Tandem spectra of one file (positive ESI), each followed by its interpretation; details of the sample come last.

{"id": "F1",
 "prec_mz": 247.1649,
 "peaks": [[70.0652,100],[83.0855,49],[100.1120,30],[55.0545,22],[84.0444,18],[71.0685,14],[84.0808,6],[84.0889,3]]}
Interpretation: Tentative composition C11H23N2O4+. RT 589 s.
Peak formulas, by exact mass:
  100.1120: C6H14N+
  84.0808: C5H10N+
  84.0444: C4H6NO+
  83.0855: C6H11+
  70.0652: C4H8N+
  55.0545: C4H7+

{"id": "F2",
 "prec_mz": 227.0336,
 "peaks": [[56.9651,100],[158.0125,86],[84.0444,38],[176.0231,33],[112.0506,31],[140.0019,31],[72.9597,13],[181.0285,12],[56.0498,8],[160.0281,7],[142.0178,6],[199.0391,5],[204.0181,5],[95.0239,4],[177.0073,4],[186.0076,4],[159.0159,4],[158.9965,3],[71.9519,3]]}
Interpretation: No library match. No confident formula. Neutral losses: CH2O2 to 181.0285. Low-mass fragments fit 112.0506 C4H6N3O+, 84.0444 C4H6NO+, 56.0498 C3H6N+. RT 590 s.

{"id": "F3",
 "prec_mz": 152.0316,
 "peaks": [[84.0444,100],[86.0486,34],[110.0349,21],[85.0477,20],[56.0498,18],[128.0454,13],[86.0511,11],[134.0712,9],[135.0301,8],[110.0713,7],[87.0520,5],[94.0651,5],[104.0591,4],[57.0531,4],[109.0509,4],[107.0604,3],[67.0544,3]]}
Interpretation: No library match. No confident formula. Low-mass fragments fit 135.0301 C5H3N4O+, 110.0349 C4H4N3O+, 84.0444 C4H6NO+, 56.0498 C3H6N+. RT 590 s.

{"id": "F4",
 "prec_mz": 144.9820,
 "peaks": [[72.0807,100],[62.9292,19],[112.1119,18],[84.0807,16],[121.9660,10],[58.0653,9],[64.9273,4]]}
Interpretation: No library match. No confident formula. RT 592 s.

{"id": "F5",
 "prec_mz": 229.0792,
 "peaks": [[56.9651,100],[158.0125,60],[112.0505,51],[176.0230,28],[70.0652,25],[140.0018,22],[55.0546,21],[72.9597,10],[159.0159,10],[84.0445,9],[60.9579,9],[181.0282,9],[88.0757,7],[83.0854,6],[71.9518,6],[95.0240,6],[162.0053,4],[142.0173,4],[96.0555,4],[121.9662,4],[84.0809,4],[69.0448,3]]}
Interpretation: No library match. No confident formula. Low-mass fragments fit 112.0505 C4H6N3O+, 88.0757 C4H10NO+, 84.0445 C4H6NO+, 70.0652 C4H8N+. RT 592 s.

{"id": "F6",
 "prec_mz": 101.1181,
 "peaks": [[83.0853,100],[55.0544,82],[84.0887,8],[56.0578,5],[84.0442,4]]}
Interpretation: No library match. No confident formula. RT 593 s.

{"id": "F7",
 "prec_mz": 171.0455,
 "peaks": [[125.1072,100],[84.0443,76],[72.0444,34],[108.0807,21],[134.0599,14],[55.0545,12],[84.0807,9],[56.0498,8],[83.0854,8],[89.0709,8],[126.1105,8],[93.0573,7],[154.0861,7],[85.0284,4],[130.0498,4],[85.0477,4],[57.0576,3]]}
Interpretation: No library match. No confident formula. Low-mass fragments fit 108.0807 C7H10N+, 83.0854 C6H11+, 56.0498 C3H6N+. RT 593 s.

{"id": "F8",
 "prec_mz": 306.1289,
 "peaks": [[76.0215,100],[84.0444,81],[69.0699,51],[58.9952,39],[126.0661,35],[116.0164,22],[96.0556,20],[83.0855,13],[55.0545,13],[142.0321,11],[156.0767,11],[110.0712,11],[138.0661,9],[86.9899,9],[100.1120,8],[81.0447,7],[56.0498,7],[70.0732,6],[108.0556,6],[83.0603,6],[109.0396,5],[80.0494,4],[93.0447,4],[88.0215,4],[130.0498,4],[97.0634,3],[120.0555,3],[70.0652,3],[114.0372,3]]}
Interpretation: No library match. No confident formula. Neutral losses: C6H12O6 to 126.0661. Low-mass fragments fit 156.0767 C6H10N3O2+, 138.0661 C6H8N3O+, 126.0661 C5H8N3O+, 110.0712 C5H8N3+, 109.0396 C5H5N2O+, 108.0556 C5H6N3+, 100.1120 C6H14N+, 96.0556 C4H6N3+, 84.0444 C4H6NO+, 83.0855 C6H11+, 83.0603 C4H7N2+, 81.0447 C4H5N2+, 69.0699 C5H9+, 56.0498 C3H6N+, 55.0545 C4H7+. RT 593 s.

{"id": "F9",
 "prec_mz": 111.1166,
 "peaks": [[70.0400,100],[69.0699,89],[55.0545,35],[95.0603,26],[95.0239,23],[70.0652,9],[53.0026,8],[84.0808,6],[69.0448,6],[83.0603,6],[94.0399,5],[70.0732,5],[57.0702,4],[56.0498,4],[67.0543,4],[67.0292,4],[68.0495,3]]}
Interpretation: Ion formula C8H15+; adduct and structure open. Much of the strong signal is not assigned to this ion. RT 594 s.

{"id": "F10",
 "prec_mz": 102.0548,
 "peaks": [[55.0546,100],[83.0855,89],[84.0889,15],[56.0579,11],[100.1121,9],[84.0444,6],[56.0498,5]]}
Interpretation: Tentative composition C4H8NO2+. Much of the strong signal is not assigned to this ion. RT 594 s.

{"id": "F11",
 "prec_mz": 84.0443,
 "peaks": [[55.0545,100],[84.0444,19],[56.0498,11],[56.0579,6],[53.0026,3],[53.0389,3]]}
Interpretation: Tentative composition C4H6NO+. This ion alone may not settle the call. Much of the strong signal is not assigned to this ion. RT 596 s.

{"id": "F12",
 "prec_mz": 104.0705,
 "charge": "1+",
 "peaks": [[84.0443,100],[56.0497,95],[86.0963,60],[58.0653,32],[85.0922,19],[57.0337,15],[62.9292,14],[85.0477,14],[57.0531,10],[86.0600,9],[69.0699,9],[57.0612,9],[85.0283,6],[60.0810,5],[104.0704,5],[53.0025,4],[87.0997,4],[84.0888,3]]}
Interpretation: Ion C4H10NO2+, likely [M+H]+ of C4H9NO2; structure open. RT 597 s.

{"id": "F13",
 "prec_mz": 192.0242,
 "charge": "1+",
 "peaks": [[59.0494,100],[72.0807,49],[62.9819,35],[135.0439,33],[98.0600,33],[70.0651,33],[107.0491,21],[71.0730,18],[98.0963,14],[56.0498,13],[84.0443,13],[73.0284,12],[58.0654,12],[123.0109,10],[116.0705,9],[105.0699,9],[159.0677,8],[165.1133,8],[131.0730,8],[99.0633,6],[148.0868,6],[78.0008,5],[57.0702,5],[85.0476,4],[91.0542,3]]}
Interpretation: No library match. No confident formula. Neutral losses: C5H7NO3 to 62.9819. RT 597 s.

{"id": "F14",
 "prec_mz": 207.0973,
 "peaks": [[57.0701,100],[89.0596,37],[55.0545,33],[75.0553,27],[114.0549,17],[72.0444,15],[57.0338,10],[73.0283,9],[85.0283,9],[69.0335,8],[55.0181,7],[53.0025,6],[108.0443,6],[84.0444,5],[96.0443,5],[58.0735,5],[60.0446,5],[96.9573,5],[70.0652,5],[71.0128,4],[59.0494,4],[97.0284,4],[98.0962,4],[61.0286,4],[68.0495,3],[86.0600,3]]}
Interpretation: Tentative composition C7H15N2O5+. RT 598 s.
Structure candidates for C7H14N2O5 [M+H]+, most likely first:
  14% [4-hydroxy-2-(hydroxymethyl)-5-methoxyoxolan-3-yl]urea, COC1OC(CO)C(NC(N)=O)C1O
  4% 1-[3,4-dihydroxy-5-(hydroxymethyl)oxolan-2-yl]-3-methylurea, CNC(=O)NC1OC(CO)C(O)C1O
  82% not listed
Peak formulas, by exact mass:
  114.0549: C5H8NO2+
  108.0443: C6H6NO+
  96.0443: C5H6NO+
  89.0596: C4H9O2+
  85.0283: C4H5O2+
  84.0444: C4H6NO+
  75.0553: C2H7N2O+
  73.0283: C3H5O2+
  72.0444: C3H6NO+
  71.0128: C3H3O2+
  70.0652: C4H8N+
  69.0335: C4H5O+
  60.0446: C2H6NO+
  59.0494: C3H7O+
  57.0701: C4H9+
  57.0338: C3H5O+
  55.0545: C4H7+
  55.0181: C3H3O+
  53.0025: C3HO+

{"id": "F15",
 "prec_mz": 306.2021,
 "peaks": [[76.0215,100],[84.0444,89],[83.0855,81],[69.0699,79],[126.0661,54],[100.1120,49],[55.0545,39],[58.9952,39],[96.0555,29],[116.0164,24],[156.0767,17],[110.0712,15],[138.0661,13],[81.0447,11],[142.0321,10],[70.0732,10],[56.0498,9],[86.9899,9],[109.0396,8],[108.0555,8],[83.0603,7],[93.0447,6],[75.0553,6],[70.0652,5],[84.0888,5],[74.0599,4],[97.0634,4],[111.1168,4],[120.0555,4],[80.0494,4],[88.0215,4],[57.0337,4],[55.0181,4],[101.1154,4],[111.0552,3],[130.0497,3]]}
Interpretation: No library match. No confident formula. Low-mass fragments fit 100.1120 C6H14N+, 96.0555 C4H6N3+, 93.0447 C5H5N2+, 84.0444 C4H6NO+, 83.0855 C6H11+, 83.0603 C4H7N2+, 81.0447 C4H5N2+, 75.0553 C2H7N2O+, 70.0652 C4H8N+, 69.0699 C5H9+, 56.0498 C3H6N+, 55.0545 C4H7+. RT 599 s.

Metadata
Species: Escherichia coli
Acquired on: Exactive (Thermo Scientific)
Study design: Untargeted LC-MS metabolomics of Escherichia coli treated with eight antibacterial compounds, with blinded analysis to infer modes of action. An untreated control was followed over 4 h to show metabolome drift over time.
Preparation in this study: Extraction with chloroform:methanol:water (1:3:1) for HILIC (ZIC-pHILIC) or 2:1 chloroform:methanol for lipids (C30 reverse phase); UltiMate 3000 RSLC coupled to Exactive Orbitrap.
Data set: MetaboLights MTBLS464 - GNPS Untargeted Metabolomics To Ascertain Antibiotic Modes of Action
MassIVE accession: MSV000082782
